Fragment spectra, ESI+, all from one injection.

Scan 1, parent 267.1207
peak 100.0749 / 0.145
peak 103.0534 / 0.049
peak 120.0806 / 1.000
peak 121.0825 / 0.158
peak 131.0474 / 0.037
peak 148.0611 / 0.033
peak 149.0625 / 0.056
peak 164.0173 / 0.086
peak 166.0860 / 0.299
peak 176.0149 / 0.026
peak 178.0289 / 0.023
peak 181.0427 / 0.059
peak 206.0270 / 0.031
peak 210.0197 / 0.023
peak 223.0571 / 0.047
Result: By mass alone: 120.0806 C8H10N+. No formula scored well. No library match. tR 1.0 min.

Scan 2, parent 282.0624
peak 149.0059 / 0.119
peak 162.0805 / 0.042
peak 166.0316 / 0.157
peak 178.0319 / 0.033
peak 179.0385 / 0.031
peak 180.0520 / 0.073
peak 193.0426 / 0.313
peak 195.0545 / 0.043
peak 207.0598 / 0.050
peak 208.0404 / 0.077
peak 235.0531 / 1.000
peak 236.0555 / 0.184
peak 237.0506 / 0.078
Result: Ion C12H13N2O4S+, likely [M+H]+ of C12H12N2O4S; structure open. The selected precursor is its M+1 isotope peak. tR 2.9 min.

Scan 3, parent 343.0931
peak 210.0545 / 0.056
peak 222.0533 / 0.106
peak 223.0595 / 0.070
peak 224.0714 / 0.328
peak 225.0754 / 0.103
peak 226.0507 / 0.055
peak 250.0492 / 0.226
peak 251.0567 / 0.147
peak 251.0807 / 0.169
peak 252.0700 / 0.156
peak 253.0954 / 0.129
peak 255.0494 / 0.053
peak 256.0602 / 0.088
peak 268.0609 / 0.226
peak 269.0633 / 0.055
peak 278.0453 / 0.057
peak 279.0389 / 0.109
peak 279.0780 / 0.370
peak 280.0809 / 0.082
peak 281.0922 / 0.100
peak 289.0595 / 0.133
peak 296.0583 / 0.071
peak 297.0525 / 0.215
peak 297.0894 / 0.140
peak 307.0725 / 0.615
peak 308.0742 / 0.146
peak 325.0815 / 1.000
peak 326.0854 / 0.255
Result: Losses from the precursor: H2O to 325.0815, 3 H2O to 289.0595, C2H5NO2 to 268.0609. Ion C17H15N2O6+, likely [M+H]+ of C17H14N2O6; structure open. tR 3.0 min.

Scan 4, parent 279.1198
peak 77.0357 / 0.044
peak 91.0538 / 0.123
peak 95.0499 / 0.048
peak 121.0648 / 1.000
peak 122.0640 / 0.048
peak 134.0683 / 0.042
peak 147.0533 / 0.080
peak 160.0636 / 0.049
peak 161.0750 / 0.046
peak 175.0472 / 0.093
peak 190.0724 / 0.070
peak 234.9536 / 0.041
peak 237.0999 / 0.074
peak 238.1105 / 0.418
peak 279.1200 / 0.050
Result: By mass alone: 121.0648 C8H9O+, 91.0538 C7H7+. No formula scored well. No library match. tR 4.0 min.

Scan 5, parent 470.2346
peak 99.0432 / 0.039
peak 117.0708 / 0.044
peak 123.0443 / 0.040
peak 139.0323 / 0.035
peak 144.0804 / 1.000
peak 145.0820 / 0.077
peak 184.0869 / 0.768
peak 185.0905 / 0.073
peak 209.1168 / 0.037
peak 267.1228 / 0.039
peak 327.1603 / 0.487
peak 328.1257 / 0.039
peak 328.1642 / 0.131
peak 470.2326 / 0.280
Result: Best ion formula, uncertain: C31H28N5+. Another ion of the same compound would help confirm this. tR 5.7 min.

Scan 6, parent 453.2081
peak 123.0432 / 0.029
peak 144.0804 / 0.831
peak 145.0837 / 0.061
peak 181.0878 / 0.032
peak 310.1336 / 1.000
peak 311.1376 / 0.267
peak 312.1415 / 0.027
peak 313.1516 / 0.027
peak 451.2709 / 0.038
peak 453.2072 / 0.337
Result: Assigned ions: 310.1336 C21H16N3+, 144.0804 C10H10N+. Best ion formula, uncertain: C31H25N4+. tR 5.7 min.
Candidates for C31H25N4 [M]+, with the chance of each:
- 30% c1ccc2c(CC[n+]3cc(-c4c[nH]c5ccccc45)cc(-c4c[nH]c5ccccc45)c3)c[nH]c2c1
- 70% none of these

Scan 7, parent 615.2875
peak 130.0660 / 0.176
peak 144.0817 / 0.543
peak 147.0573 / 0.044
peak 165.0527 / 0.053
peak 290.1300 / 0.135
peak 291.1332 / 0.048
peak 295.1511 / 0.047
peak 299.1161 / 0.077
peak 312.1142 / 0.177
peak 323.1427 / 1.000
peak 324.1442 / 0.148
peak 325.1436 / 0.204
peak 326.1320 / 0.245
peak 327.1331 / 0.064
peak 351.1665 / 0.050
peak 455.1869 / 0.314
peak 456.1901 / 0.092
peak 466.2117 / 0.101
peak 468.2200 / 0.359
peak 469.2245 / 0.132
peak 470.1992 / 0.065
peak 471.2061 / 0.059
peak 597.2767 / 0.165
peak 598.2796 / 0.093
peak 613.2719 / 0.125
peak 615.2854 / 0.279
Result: Losses from the precursor: H2O to 597.2767. Tentative formulas, best first: C36H40FN2O6+ (100% of fragment height); C34H42F3N2O3S+ (100% of fragment height). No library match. tR 5.9 min.

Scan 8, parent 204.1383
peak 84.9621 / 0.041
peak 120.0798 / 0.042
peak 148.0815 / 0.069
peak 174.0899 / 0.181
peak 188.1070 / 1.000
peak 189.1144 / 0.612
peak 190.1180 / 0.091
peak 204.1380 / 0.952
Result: Ion C13H18NO+, likely [M+H]+ of C13H17NO; structure open. tR 7.0 min.

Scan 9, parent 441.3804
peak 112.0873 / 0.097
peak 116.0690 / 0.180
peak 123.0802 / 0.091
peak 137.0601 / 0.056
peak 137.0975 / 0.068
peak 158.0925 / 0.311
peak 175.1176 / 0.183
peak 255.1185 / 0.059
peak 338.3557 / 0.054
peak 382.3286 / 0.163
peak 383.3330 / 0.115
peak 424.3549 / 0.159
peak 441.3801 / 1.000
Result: Main product ions: 175.1176 C6H15N4O2+, 158.0925 C6H12N3O2+, 137.0601 C8H9O2+, 123.0802 C8H11O+, 112.0873 C5H10N3+. [M+H]+ of C24H48N4O3; probably CCCCCCCCCCCCCCCCCC(=O)NC(CCCN=C(N)N)C(=O)O or a near isomer. Likely class: Carboxylic acids and derivatives. tR 7.0 min.
Candidates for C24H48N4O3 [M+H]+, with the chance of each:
- 26% CCCCCCCCCCCCCCCCCC(=O)NC(CCCN=C(N)N)C(=O)O
- 74% none of these

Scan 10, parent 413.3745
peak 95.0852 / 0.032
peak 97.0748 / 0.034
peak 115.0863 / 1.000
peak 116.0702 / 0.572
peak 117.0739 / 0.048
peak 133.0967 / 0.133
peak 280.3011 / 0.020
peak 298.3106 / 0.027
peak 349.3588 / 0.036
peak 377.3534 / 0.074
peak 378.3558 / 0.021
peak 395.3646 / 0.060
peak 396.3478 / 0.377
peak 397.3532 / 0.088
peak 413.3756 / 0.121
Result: Losses from the precursor: NH3 to 396.3478. Ion C24H49N2O3+, likely [M+H]+ of C24H48N2O3; structure open. Likely class: Carboxylic acids and derivatives. tR 7.1 min.
Candidates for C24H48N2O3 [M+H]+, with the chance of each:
- 30% Ornithine-C19:0, CCCCCCCCCCCCCCCCCCC(=O)NC(CCCN)C(=O)O
- 70% none of these

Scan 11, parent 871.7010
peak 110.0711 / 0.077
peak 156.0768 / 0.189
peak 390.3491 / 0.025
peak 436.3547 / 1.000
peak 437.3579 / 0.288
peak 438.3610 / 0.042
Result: Tentatively His-C19:0, CCCCCCCCCCCCCCCCCCC(=O)NC(Cc1ncc[nH]1)C(=O)O or a related isomer (C25H45N3O3, [2M+H]+). Likely class: Carboxylic acids and derivatives. Another ion of the same compound would help confirm this. tR 7.2 min.

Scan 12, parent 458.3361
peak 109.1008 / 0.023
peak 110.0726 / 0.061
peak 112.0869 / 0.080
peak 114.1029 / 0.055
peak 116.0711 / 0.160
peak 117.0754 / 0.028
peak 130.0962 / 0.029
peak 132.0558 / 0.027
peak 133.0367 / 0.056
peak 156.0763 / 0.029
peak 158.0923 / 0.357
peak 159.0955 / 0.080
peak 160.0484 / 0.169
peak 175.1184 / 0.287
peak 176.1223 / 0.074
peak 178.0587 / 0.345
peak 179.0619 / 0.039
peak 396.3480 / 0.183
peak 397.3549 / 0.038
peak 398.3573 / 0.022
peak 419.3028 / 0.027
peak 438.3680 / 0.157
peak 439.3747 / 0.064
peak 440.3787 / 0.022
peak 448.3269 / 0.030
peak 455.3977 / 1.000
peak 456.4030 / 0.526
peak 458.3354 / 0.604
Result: Best ion formula, uncertain: C25H45N3NaO3+. A better scan would help confirm this. Much of the strong signal is not assigned to this ion. tR 7.2 min.

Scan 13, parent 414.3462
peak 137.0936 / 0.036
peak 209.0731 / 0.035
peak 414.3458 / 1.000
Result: Ion C24H45N3NaO+, likely [M+Na]+ of C24H45N3O; structure open. Likely class: Fatty Acyls. Another ion of the same compound would help confirm this. tR 7.4 min.

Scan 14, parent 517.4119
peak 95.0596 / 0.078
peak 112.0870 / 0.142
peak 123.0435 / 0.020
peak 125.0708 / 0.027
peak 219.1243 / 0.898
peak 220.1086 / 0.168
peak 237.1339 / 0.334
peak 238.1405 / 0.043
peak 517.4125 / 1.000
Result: By mass alone: 95.0596 C5H7N2+. Tentative formulas, best first: C30H53N4O3+ (84% of fragment height). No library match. tR 7.5 min.

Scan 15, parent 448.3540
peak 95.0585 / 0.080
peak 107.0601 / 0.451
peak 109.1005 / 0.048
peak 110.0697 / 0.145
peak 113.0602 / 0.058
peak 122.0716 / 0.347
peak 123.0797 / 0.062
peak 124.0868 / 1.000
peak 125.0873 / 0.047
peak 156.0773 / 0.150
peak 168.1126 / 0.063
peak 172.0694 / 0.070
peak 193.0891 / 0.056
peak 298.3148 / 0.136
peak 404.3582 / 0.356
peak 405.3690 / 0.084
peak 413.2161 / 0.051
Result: Ion C26H46N3O3+, likely [M+H]+ of C26H45N3O3; structure open. tR 7.6 min.

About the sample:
Acquired on: maXis
Sample: material: synthetic N-acyl amide mixture from C19:0 fatty acid; run type: standard; method: LC-MS/MS positive mode, maXis Q-ToF
Dataset: Synthetic mixtures of acyl amides
Accession: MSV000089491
